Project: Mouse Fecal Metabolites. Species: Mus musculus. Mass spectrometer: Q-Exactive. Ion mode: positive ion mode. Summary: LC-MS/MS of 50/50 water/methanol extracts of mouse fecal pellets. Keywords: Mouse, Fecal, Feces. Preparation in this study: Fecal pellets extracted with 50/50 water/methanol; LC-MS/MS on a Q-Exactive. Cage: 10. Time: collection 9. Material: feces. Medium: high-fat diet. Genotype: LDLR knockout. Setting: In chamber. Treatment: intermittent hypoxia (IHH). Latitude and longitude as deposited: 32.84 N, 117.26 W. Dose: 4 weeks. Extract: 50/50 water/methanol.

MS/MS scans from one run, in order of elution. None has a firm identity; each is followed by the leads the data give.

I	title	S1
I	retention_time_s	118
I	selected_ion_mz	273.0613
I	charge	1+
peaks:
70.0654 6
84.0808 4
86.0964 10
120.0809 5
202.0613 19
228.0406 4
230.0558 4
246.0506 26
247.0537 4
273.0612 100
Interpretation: Reads as metal adduct ion.

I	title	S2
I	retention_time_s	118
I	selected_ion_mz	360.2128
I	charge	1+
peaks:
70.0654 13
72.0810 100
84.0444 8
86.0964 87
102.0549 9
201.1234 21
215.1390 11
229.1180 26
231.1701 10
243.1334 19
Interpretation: Losses from the precursor: C5H7NO3 to 231.1701. Ion C16H30N3O6+, likely [M+H]+ of C16H29N3O6; structure open.
Ranked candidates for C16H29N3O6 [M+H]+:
  Val-Glu-Ile, CCC(C)C(NC(=O)C(CCC(=O)O)NC(=O)C(N)C(C)C)C(=O)O: 0.07
  Glu-Val-Ile, CCC(C)C(NC(=O)C(NC(=O)C(N)CCC(=O)O)C(C)C)C(=O)O: 0.03
  something else: 0.90

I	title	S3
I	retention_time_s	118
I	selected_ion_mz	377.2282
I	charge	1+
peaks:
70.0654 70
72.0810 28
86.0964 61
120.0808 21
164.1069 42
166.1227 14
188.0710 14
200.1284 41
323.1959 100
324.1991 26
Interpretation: Losses from the precursor: 3 H2O to 323.1959. Assigned ions: 323.1959 C17H27N2O4+, 86.0964 C5H12N+, 70.0654 C4H8N+. Ion C17H33N2O7+, likely [M+H]+ of C17H32N2O7; structure open.

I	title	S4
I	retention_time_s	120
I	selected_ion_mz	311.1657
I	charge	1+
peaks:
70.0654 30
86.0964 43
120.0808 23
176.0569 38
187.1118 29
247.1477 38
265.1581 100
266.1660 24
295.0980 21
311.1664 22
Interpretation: By mass alone: 86.0964 C5H12N+, 70.0654 C4H8N+. Commonly read as 86.0964 (leucine or isoleucine immonium), 70.0654 (proline immonium), though other structures fit.

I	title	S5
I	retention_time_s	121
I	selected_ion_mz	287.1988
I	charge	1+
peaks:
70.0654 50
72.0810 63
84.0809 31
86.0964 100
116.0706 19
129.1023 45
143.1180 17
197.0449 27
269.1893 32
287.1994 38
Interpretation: Losses from the precursor: H2O to 269.1893. By mass alone: 86.0964 C5H12N+, 84.0809 C5H10N+, 72.0810 C4H10N+, 70.0654 C4H8N+. Commonly read as 86.0964 (leucine or isoleucine immonium), 84.0809 (lysine or pipecolate immonium), 70.0654 (proline immonium), though other structures fit.

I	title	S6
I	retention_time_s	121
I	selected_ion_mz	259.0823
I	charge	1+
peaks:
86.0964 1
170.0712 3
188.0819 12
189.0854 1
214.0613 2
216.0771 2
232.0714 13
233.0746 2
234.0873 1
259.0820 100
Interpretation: Losses from the precursor: HCN to 232.0714, HNCO to 216.0771, CH3NO to 214.0613. Assigned ions: 232.0714 C11H10N3O3+, 216.0771 C11H10N3O2+, 214.0613 C11H8N3O2+, 188.0819 C10H10N3O+, 170.0712 C10H8N3+. Ion C12H11N4O3+, likely [M+H]+ of C12H10N4O3; structure open. Class: Pteridines and derivatives.
Ranked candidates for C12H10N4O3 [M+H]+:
  11-hydroxylumichrome, Cc1cc2nc3[nH]c(=O)[nH]c(=O)c3nc2cc1CO: 0.17
  8-methoxy-7-methyl-1H-benzo[g]pteridine-2,4-dione, COc1cc2nc3[nH]c(=O)[nH]c(=O)c3nc2cc1C: 0.04
  8-(hydroxymethyl)-7-methyl-1H-benzo[g]pteridine-2,4-dione, Cc1cc2nc3c(=O)[nH]c(=O)nc-3[nH]c2cc1CO (in silico): 0.03
  something else: 0.76

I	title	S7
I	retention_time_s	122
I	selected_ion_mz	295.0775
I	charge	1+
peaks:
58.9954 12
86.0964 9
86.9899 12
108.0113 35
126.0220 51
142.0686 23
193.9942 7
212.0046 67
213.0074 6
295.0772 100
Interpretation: Main product ions: 212.0046 C5H10NO4S2+, 126.0220 C2H8NO3S+. Ion C10H19N2O4S2+, likely [M+H]+ of C10H18N2O4S2; structure open.
Ranked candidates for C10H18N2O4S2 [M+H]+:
  CCC(C)C1=NC(C(=O)NCCS(=O)(=O)O)CS1: 0.48
  something else: 0.52

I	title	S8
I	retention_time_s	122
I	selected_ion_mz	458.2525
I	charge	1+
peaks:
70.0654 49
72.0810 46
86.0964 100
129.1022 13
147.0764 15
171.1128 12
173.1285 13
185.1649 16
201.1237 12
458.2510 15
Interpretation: By mass alone: 86.0964 C5H12N+, 72.0810 C4H10N+, 70.0654 C4H8N+. Commonly read as 86.0964 (leucine or isoleucine immonium), 70.0654 (proline immonium), though other structures fit.

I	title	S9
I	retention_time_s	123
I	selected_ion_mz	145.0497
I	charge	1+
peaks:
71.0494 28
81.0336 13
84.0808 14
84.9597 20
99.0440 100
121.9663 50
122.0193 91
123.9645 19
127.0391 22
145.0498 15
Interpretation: Losses from the precursor: H2O to 127.0391, CH2O2 to 99.0440, CH2O2 + H2O to 81.0336, C2H2O3 to 71.0494.

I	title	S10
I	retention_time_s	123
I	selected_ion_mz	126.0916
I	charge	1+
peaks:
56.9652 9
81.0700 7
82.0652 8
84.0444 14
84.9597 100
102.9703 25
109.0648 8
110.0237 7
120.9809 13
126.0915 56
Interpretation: Losses from the precursor: C3H6 to 84.0444. Fragments: 109.0648 C7H9O+, 84.0444 C4H6NO+, 82.0652 C5H8N+. The ion is C7H12NO+. May be an in-source fragment. Much of the strong signal is not assigned to this ion.

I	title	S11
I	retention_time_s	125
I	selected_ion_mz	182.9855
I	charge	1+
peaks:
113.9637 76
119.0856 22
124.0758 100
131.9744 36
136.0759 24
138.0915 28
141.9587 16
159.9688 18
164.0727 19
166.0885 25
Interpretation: Likely iron adduct ion: FeC5H7N2O2+.

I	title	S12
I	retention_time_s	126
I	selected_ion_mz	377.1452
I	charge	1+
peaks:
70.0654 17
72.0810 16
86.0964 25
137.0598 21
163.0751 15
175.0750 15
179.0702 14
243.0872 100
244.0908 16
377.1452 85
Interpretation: [M+H]+ of C17H20N4O6, probably Riboflavin, Cc1cc2nc3c(=O)[nH]c(=O)nc-3n(CC(O)C(O)C(O)CO)c2cc1C. Class: Pteridines and derivatives.
Ranked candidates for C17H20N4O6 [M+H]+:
  Riboflavin, Cc1cc2nc3c(=O)[nH]c(=O)nc-3n(CC(O)C(O)C(O)CO)c2cc1C: 0.79
  Cc1cc2nc3[nH]c(=O)n(CC(O)C(O)C(O)CO)c(=O)c3nc2cc1C: 0.04
  something else: 0.17

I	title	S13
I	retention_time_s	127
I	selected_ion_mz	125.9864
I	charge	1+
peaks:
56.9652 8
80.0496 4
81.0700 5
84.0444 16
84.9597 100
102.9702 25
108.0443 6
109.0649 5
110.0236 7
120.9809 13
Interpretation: Likely calcium adduct ion: CaC3H4NO2+.

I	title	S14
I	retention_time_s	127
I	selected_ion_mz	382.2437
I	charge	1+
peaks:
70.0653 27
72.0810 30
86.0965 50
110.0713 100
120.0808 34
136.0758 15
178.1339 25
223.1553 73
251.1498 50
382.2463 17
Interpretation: Fragments: 251.1498 C12H19N4O2+, 223.1553 C11H19N4O+, 110.0713 C5H8N3+, 86.0965 C5H12N+. Tentatively CCC(C)C(NC(=O)C(Cc1cnc[nH]1)NC(=O)C(N)CC(C)C)C(=O)O or a related isomer (C18H31N5O4, [M+H]+).

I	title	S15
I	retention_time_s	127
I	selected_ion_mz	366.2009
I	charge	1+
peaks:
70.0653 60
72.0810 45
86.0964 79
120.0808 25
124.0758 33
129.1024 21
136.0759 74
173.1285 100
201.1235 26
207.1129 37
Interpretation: Main product ions: 173.1285 C8H17N2O2+, 136.0759 C8H10NO+, 86.0964 C5H12N+. Tentatively Thr-Val-Phe, CC(C)C(NC(=O)C(N)C(C)O)C(=O)NC(Cc1ccccc1)C(=O)O or a related isomer (C18H27N3O5, [M+H]+). Class: Polypeptides.
Ranked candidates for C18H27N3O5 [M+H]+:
  Thr-Val-Phe, CC(C)C(NC(=O)C(N)C(C)O)C(=O)NC(Cc1ccccc1)C(=O)O: 0.57
  Val-Thr-Phe, CC(C)C(N)C(=O)NC(C(=O)NC(Cc1ccccc1)C(=O)O)C(C)O: 0.03
  something else: 0.40

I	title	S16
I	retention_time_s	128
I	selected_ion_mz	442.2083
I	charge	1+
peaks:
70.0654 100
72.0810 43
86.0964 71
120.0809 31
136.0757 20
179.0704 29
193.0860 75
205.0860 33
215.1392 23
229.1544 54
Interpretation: Best ion formula, uncertain: C18H36NO9S+. This spectrum alone may not be enough to confirm it.

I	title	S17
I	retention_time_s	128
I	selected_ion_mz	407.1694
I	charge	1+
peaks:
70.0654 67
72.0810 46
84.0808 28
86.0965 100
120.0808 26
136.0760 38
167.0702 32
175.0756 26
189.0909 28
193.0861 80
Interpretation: By mass alone: 120.0808 C8H10N+, 86.0965 C5H12N+, 84.0808 C5H10N+, 72.0810 C4H10N+, 70.0654 C4H8N+. Commonly read as 120.0808 (phenylalanine immonium), 86.0965 (leucine or isoleucine immonium), 84.0808 (lysine or pipecolate immonium), though other structures fit.

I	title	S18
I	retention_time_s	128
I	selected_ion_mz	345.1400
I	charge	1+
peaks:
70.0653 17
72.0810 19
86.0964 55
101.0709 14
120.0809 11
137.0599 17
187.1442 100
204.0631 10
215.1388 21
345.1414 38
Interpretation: By mass alone: 120.0809 C8H10N+, 101.0709 C4H9N2O+, 86.0964 C5H12N+, 72.0810 C4H10N+, 70.0653 C4H8N+. Commonly read as 86.0964 (leucine or isoleucine immonium), 70.0653 (proline immonium), though other structures fit. Ranked ion formulas (unconfirmed): C13H21N4O7+ 0.10.

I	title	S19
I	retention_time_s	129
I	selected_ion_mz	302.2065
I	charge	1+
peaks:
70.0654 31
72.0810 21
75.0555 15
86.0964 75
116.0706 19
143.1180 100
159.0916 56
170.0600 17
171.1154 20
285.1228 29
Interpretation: Peaks explained: 159.0916 C10H11N2+, 143.1180 C7H15N2O+, 86.0964 C5H12N+, 70.0654 C4H8N+. Ion C14H28N3O4+, likely [M+H]+ of C14H27N3O4; structure open.

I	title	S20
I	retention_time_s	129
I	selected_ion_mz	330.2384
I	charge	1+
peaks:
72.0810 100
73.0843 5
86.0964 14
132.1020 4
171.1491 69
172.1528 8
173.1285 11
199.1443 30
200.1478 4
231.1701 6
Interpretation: Main product ions: 199.1443 C10H19N2O2+, 171.1491 C9H19N2O+, 86.0964 C5H12N+, 72.0810 C4H10N+. Ion C16H32N3O4+, likely [M+H]+ of C16H31N3O4; structure open.
Ranked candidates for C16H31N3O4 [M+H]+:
  Val-Val-Leu, CC(C)CC(NC(=O)C(NC(=O)C(N)C(C)C)C(C)C)C(=O)O: 0.29
  Val-Val-Ile, CCC(C)C(NC(=O)C(NC(=O)C(N)C(C)C)C(C)C)C(=O)O: 0.18
  something else: 0.53

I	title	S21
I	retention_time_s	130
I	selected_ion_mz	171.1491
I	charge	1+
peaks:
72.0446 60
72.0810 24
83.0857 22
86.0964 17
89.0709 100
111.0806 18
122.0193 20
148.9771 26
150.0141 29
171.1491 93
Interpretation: Fragments: 111.0806 C7H11O+, 89.0709 C3H9N2O+, 86.0964 C5H12N+, 83.0857 C6H11+, 72.0810 C4H10N+, 72.0446 C3H6NO+. Tentatively 3-Cyclohexyl-1,1-dimethylurea, CN(C)C(=O)NC1CCCCC1 (C9H18N2O, [M+H]+).
Ranked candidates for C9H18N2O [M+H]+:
  3-Cyclohexyl-1,1-dimethylurea, CN(C)C(=O)NC1CCCCC1: 0.60
  something else: 0.40

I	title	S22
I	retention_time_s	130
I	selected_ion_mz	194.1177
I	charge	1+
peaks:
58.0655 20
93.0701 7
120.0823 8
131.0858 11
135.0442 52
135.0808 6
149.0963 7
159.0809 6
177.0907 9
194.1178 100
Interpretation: Losses from the precursor: NH3 to 177.0907, H2O + NH3 to 159.0809, CH3NO to 149.0963, C3H9N to 135.0442. Fragment formulas: 177.0907 C11H13O2+, 135.0442 C8H7O2+, 131.0858 C10H11+, 58.0655 C3H8N+. Ion C11H16NO2+, likely [M+H]+ of C11H15NO2; structure open.

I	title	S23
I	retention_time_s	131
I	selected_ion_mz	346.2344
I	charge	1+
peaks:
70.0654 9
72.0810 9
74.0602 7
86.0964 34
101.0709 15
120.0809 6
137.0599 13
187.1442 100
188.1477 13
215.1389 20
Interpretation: Main product ions: 215.1389 C10H19N2O3+, 187.1442 C9H19N2O2+, 86.0964 C5H12N+. Tentatively Thr-Leu-Ile, CCC(C)C(NC(=O)C(CC(C)C)NC(=O)C(N)C(C)O)C(=O)O or a related isomer (C16H31N3O5, [M+H]+). Class: Polypeptides.
Ranked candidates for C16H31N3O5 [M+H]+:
  Thr-Ile-Ile, CCC(C)C(NC(=O)C(NC(=O)C(N)C(C)O)C(C)CC)C(=O)O: 0.13
  Thr-Ile-Leu, CCC(C)C(NC(=O)C(N)C(C)O)C(=O)NC(CC(C)C)C(=O)O: 0.07
  Thr-Leu-Ile, CCC(C)C(NC(=O)C(CC(C)C)NC(=O)C(N)C(C)O)C(=O)O: 0.05
  something else: 0.75

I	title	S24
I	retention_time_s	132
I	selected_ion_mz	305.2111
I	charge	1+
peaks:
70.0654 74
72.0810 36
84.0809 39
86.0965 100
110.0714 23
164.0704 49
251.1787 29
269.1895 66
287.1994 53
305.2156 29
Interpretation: Losses from the precursor: H2O to 287.1994, 2 H2O to 269.1895, 3 H2O to 251.1787. By mass alone: 86.0965 C5H12N+, 84.0809 C5H10N+, 72.0810 C4H10N+, 70.0654 C4H8N+. Commonly read as 86.0965 (leucine or isoleucine immonium), 84.0809 (lysine or pipecolate immonium), 70.0654 (proline immonium), though other structures fit.

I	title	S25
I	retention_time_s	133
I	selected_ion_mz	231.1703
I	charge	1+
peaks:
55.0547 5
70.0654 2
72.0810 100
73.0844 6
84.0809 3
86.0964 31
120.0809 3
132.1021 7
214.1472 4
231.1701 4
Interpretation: Main product ions: 132.1021 C6H14NO2+, 86.0964 C5H12N+, 72.0810 C4H10N+, 55.0547 C4H7+. Ion C11H23N2O3+, likely [M+H]+ of C11H22N2O3; structure open.
Ranked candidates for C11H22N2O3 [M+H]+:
  Valylleucine, CC(C)CC(NC(=O)C(N)C(C)C)C(=O)O: 0.13
  ValylIsoleucine, CCC(C)C(NC(=O)C(N)C(C)C)C(=O)O: 0.09
  something else: 0.78

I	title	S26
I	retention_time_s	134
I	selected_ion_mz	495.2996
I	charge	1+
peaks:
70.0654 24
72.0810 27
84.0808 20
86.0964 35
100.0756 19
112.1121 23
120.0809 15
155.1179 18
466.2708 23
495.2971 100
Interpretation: Peaks explained: 466.2708 C27H36N3O4+, 112.1121 C7H14N+, 86.0964 C5H12N+, 84.0808 C5H10N+, 72.0810 C4H10N+, 70.0654 C4H8N+. Ion C28H39N4O4+, likely [M+H]+ of C28H38N4O4; structure open.
Ranked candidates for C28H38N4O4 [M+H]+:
  O=C1CC2NCCCNCCCCN(CCCN1)C(=O)CCc1ccc(O)c(c1)Oc1ccc2cc1 (in silico): 0.17
  something else: 0.83

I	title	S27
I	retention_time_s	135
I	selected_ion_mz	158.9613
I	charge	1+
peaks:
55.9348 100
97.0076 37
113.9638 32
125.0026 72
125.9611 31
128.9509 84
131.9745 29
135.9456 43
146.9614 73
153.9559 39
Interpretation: Reads as inorganic or metal-containing ion.

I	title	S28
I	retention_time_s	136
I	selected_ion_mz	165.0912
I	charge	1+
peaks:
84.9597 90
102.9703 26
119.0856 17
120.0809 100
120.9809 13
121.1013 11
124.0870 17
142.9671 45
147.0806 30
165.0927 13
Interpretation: Losses from the precursor: H2O to 147.0806, CO2 to 121.1013, CH2O2 to 119.0856. By mass alone: 121.1013 C9H13+, 120.0809 C8H10N+, 119.0856 C9H11+. Commonly read as 120.0809 (phenylalanine immonium), though other structures fit.

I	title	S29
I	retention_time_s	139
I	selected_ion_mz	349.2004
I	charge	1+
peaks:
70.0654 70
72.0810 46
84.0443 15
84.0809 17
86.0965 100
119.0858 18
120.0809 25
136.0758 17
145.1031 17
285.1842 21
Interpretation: Losses from the precursor: CH2O2 + H2O to 285.1842. By mass alone: 120.0809 C8H10N+, 119.0858 C9H11+, 86.0965 C5H12N+, 72.0810 C4H10N+, 70.0654 C4H8N+. Commonly read as 120.0809 (phenylalanine immonium), 86.0965 (leucine or isoleucine immonium), 70.0654 (proline immonium), though other structures fit.

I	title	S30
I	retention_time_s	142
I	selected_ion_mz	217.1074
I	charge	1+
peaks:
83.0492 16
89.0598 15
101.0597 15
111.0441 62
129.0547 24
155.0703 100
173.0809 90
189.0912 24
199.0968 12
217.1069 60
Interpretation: Losses from the precursor: H2O to 199.0968. By mass alone: 89.0598 C4H9O2+.

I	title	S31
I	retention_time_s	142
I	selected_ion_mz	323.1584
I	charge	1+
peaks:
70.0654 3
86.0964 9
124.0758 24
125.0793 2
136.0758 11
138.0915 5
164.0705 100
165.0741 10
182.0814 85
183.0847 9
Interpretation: Fragment formulas: 182.0814 C9H12NO3+, 164.0705 C9H10NO2+, 136.0758 C8H10NO+, 124.0758 C7H10NO+. Best ion formula, uncertain: C16H23N2O5+.

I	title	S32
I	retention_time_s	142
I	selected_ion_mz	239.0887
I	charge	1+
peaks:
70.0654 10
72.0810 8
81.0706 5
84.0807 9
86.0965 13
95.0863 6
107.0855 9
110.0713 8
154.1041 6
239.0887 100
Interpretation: By mass alone: 107.0855 C8H11+, 86.0965 C5H12N+, 84.0807 C5H10N+, 72.0810 C4H10N+, 70.0654 C4H8N+. Commonly read as 86.0965 (leucine or isoleucine immonium), 84.0807 (lysine or pipecolate immonium), 70.0654 (proline immonium), though other structures fit.

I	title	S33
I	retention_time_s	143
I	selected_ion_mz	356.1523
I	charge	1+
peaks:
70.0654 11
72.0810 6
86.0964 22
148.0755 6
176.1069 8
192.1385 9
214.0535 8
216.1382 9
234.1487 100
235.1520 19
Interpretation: By mass alone: 86.0964 C5H12N+, 72.0810 C4H10N+, 70.0654 C4H8N+. Commonly read as 86.0964 (leucine or isoleucine immonium), though other structures fit. Ranked ion formulas (unconfirmed): C17H26NO5S+ 0.40.

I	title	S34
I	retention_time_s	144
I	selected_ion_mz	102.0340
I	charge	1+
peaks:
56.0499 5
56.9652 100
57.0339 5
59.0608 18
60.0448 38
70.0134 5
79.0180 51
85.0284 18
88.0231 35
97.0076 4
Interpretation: Unassigned.
